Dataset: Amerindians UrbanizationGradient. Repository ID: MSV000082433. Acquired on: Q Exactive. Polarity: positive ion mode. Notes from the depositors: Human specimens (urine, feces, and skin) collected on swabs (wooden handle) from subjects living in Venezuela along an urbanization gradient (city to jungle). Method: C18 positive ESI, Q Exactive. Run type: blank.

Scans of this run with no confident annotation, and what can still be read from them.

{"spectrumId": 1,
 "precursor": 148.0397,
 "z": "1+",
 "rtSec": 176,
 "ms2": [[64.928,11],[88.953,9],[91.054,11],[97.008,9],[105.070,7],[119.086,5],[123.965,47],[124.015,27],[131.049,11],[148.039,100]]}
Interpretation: Tentative composition C8H6NO2+. The call may need more than this one scan.

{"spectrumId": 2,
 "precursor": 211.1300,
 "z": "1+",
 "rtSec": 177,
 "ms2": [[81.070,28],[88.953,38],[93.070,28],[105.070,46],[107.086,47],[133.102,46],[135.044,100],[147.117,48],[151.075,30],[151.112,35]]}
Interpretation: Not annotated.

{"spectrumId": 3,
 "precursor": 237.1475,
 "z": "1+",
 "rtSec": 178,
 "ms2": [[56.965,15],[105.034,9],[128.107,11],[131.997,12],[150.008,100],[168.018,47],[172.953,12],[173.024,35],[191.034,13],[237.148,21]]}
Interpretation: Tentative composition C12H22NaO3+. The call may need more than this one scan. Much of the strong signal is not assigned to this ion.

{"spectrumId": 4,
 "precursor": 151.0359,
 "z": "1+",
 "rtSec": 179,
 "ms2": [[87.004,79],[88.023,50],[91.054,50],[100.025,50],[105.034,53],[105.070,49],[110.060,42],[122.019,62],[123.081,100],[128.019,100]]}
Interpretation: No confident match or formula.

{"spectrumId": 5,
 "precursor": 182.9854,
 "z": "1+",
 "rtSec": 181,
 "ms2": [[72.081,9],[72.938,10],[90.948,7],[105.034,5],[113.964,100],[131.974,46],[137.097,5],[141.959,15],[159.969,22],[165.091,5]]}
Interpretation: Likely iron adduct ion: FeC5H7N2O2+. This scan alone may not settle the call. Confidence 0.92.

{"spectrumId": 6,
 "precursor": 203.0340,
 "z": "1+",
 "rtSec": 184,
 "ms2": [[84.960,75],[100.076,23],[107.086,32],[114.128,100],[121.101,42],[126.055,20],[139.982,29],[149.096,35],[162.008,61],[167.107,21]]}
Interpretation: Ion formula C11H7O4+; adduct and structure open. May be an in-source fragment. Much of the strong signal is not assigned to this ion.

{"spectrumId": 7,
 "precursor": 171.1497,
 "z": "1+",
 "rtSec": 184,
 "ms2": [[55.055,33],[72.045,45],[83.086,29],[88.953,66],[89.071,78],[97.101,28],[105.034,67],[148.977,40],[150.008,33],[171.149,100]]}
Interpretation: Tentative composition C9H19N2O+. This scan alone may not settle the call.

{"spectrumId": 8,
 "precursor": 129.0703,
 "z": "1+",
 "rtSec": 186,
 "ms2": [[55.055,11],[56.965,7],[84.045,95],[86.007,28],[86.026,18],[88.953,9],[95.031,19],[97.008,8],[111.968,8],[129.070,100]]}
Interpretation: Tentative composition C10H9+. Much of the strong signal is not assigned to this ion.

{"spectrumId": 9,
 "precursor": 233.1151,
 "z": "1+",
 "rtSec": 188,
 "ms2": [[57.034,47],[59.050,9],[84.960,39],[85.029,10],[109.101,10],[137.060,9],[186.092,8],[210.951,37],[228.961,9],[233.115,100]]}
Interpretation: Likely inorganic or metal-containing ion. This scan alone may not settle the call. Confidence 0.78.

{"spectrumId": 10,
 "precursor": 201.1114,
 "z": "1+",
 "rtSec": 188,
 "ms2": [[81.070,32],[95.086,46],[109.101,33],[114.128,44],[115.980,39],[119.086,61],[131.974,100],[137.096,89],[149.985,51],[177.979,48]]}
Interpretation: Likely formula C10H16O4 ([M+H]+, ion C10H17O4+). Much of the strong signal is not assigned to this ion.

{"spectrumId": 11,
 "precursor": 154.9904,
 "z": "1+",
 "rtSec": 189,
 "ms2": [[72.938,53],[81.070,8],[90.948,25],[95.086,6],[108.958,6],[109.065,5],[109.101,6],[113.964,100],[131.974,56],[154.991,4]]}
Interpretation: Likely inorganic or metal-containing ion. Confidence 0.80.

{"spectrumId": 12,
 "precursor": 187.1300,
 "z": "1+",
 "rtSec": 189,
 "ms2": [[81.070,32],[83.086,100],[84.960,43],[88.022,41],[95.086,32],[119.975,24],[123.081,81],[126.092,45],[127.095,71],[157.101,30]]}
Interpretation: By mass alone: 126.092 C7H12NO+.

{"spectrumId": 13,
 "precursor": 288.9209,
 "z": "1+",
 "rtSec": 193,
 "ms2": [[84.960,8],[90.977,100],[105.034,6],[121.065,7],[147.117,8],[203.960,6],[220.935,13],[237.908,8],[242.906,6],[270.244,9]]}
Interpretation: Likely inorganic or metal-containing ion. This scan alone may not settle the call. Confidence 0.78.

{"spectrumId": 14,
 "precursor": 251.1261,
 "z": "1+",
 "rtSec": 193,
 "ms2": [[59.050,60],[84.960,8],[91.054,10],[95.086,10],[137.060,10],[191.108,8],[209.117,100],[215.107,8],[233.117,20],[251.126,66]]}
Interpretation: By mass alone: 95.086 C7H11+, 91.054 C7H7+, 59.050 C3H7O+.

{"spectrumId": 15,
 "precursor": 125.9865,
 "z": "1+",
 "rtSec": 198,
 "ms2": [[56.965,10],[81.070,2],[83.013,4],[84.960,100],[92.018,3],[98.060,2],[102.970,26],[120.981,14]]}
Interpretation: Likely calcium adduct ion: CaC3H4NO2+. Confidence 0.65.

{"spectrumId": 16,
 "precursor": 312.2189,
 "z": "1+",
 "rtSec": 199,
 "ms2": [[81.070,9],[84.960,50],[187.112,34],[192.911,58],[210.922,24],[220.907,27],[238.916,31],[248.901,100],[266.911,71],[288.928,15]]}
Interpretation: By mass alone: 81.070 C6H9+.

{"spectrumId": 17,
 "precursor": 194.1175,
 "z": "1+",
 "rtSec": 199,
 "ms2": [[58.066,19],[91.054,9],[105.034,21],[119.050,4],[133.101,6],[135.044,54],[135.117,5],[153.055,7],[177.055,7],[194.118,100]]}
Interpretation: Tentative composition C11H16NO2+. Confidence 0.57.
Peak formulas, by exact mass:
  58.066: C3H8N+
  91.054: C7H7+
  105.034: C7H5O+ loss of C4H11NO
  119.050: C8H7O+ loss of C3H9NO
  133.101: C10H13+ loss of CH3NO2
  135.044: C8H7O2+ loss of C3H9N
  135.117: C10H15+ loss of CHNO2
  194.118: C11H16NO2+ precursor

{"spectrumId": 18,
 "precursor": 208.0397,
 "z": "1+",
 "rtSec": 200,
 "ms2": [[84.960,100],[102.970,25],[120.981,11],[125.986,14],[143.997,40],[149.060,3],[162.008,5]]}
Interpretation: Likely calcium adduct ion: CaC7H10N3O2+. Confidence 0.80.

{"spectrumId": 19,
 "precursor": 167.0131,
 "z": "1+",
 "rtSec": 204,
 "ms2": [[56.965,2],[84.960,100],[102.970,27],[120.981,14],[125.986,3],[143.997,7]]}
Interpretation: Likely inorganic or metal-containing ion. Confidence 0.80.

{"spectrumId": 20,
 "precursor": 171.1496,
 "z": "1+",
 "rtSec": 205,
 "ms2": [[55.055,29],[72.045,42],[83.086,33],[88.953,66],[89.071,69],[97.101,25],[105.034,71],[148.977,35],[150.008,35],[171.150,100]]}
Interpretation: Tentative composition C9H19N2O+. This scan alone may not settle the call.

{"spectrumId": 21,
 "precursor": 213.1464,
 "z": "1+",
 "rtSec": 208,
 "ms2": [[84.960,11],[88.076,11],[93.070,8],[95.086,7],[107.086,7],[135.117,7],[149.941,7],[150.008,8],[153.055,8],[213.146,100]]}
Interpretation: Tentative composition C10H22NaO3+. This ion alone may not settle the call.

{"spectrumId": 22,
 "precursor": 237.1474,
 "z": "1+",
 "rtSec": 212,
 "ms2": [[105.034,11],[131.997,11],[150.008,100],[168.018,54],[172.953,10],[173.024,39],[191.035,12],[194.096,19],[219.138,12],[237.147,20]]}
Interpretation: Tentative composition C12H22NaO3+. The call may need more than this one scan. Much of the strong signal is not assigned to this ion.

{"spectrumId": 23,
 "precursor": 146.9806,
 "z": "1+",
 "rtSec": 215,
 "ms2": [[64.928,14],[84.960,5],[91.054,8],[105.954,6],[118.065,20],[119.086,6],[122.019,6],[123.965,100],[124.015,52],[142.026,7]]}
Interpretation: Unassigned.

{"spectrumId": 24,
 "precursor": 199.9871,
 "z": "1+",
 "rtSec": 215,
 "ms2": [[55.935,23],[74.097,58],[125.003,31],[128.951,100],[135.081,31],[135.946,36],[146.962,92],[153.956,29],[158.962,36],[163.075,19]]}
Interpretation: Likely inorganic or metal-containing ion. Confidence 0.80.

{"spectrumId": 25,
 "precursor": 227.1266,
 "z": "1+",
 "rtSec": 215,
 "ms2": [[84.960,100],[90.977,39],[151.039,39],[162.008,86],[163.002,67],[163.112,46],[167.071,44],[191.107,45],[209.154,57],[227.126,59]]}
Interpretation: By mass alone: 163.112 C11H15O+.

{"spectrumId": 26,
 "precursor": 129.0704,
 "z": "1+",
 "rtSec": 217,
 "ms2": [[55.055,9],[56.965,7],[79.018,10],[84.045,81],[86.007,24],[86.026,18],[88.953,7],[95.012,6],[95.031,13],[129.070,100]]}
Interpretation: Tentative composition C10H9+. Much of the strong signal is not assigned to this ion.

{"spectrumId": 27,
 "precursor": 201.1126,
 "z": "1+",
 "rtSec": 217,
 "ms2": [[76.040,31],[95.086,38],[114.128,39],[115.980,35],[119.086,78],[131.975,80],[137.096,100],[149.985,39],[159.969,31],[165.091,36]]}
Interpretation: Neutral losses: 2 H2O to 165.091, CH2O2 + H2O to 137.096. By mass alone: 137.096 C9H13O+, 95.086 C7H11+.

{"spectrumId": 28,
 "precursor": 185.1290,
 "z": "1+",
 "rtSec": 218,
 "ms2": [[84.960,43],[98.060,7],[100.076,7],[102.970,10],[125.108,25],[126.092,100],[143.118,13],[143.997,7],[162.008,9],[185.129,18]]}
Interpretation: Likely formula C9H16N2O2 ([M+H]+, ion C9H17N2O2+). Confidence 0.87.
Peak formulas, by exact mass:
  98.060: C5H8NO+ loss of C4H9NO
  100.076: C5H10NO+ loss of C4H7NO
  125.108: C7H13N2+ loss of C2H4O2
  126.092: C7H12NO+ loss of C2H5NO
  143.118: C7H15N2O+ loss of C2H2O
  185.129: C9H17N2O2+ precursor
Ranked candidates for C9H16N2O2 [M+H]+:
  N-[3-(2-oxopyrrolidin-1-yl)propyl]acetamide, CC(=O)NCCCN1CCCC1=O, p=51%
  something else, p=49%

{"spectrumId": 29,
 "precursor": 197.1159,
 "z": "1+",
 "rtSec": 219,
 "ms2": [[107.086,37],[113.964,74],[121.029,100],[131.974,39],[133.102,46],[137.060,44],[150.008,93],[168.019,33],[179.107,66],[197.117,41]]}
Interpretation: By mass alone: 133.102 C10H13+, 107.086 C8H11+.

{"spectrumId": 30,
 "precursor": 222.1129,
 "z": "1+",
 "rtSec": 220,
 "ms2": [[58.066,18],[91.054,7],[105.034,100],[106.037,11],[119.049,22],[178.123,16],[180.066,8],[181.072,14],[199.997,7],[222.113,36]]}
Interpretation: Ion formula C12H16NO3+; adduct and structure open. This scan alone may not settle the call. Confidence 0.98.
Peak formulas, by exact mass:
  58.066: C3H8N+
  91.054: C7H7+
  105.034: C7H5O+
  119.049: C8H7O+
  178.123: C11H16NO+ loss of CO2
  180.066: C9H10NO3+ loss of C3H6
  222.113: C12H16NO3+ precursor
Ranked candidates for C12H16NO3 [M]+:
  C[N+](C)(C)CC(=O)c1ccc(C(=O)O)cc1 (in silico), p=9%
  C[N+](C)(C)C(C(=O)O)C(=O)c1ccccc1 (in silico), p=9%
  something else, p=82%
